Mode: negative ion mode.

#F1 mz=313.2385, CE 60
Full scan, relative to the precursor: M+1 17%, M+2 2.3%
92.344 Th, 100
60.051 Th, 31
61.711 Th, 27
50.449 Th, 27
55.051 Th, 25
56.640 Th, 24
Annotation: Ion formula C18H33O4-; adduct and structure open. A better scan would help confirm this. Some main peaks are unassigned, so the spectrum may be mixed. RT = 8.4 min

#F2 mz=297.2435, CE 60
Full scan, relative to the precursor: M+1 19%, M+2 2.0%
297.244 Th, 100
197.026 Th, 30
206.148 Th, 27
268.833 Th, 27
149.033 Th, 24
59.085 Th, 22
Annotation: Ion formula C18H33O3-; adduct and structure open. RT = 8.4 min

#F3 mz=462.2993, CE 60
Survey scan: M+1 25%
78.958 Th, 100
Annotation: Tentative composition C23H45NO6P-. A better scan would help confirm this. RT = 8.5 min

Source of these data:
Species: Rattus norvegicus
MS platform: Thermo Q Exactive Orbitrap
Material: feces
Health: CCl4-induced liver fibrosis
Time: 2 weeks
Treatment: Rhododendron molle extract
Dose: 0.07875 g/kg body weight
Run details: concentration: 0.07875g/kg (body weight)
Dataset: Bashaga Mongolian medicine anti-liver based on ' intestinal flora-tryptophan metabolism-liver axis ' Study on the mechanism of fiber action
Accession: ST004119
